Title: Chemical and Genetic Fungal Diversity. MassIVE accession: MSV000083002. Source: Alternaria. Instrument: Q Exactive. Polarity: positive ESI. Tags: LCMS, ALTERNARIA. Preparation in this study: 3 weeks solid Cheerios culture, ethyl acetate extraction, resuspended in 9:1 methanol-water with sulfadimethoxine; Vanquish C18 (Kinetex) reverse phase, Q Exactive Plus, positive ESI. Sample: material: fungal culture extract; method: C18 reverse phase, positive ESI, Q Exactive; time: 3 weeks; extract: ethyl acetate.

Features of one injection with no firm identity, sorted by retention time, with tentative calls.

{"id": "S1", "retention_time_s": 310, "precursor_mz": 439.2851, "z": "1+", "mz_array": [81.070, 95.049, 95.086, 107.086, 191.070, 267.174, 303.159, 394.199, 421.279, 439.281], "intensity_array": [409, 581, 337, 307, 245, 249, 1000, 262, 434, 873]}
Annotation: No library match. No formula scored well. Low-mass fragments fit 107.086 C8H11+, 95.086 C7H11+, 95.049 C6H7O+, 81.070 C6H9+.

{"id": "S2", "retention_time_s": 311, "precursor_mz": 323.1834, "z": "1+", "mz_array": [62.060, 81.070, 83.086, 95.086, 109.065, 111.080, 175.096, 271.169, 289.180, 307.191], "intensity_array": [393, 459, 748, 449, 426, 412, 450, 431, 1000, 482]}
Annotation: Best ion formula, uncertain: C16H28NaO5+. Another ion of the same compound would help confirm this. Confidence 0.89.

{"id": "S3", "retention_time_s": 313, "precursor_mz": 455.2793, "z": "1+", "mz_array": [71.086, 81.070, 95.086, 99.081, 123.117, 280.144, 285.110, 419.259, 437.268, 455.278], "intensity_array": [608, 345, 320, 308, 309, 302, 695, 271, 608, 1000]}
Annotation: Ion formula C28H39O5+; adduct and structure open. Confidence 0.99.

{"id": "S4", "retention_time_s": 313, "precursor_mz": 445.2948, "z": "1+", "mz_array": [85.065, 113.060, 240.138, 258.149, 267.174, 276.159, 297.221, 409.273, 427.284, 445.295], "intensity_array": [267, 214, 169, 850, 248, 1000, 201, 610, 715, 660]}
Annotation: Best ion formula, uncertain: C27H41O5+. Confidence 0.83.
Candidates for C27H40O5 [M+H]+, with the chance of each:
- 15% Diosbulbisin b, CC1C2(CCC(C)(O)CO2)OC2CC3C4CCC5=CC(=O)CCC5(C)C4CCC3(C)C21O
- 6% CC1CCC2(OC1)OC1CC3C4CCC5CC(O)CCC5(C)C4C(=O)C(=O)C3(C)C1C2C
- 5% Diosbulbisin c, CC1C2(CCC(C)(CO)O2)OC2CC3C4CCC5=CC(=O)CCC5(C)C4CCC3(C)C21O
- 74% other

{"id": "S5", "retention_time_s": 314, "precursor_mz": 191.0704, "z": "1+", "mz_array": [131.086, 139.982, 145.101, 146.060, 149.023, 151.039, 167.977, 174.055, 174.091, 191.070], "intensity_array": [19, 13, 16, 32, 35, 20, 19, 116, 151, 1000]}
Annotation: Best ion formula, uncertain: C11H11O3+.

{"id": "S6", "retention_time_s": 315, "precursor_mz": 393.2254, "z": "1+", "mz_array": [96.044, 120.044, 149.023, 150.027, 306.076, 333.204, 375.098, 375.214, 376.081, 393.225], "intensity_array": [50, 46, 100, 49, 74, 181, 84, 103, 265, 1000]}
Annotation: Ion C20H34NaO6+, likely [M+Na]+ of C20H34O6; structure open.

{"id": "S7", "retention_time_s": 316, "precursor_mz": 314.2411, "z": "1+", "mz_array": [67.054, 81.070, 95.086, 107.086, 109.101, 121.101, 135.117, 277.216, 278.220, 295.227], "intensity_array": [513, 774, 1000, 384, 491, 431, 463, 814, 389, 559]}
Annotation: Best ion formula, uncertain: C18H33O4+. The selected precursor is its M+1 isotope peak. Confidence 0.55.

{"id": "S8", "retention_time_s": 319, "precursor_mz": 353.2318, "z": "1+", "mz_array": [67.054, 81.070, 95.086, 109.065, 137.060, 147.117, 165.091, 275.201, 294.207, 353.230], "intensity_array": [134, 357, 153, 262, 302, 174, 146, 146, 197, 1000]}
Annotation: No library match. No formula scored well. Low-mass fragments fit 147.117 C11H15+, 137.060 C8H9O2+, 109.065 C7H9O+, 95.086 C7H11+, 81.070 C6H9+.
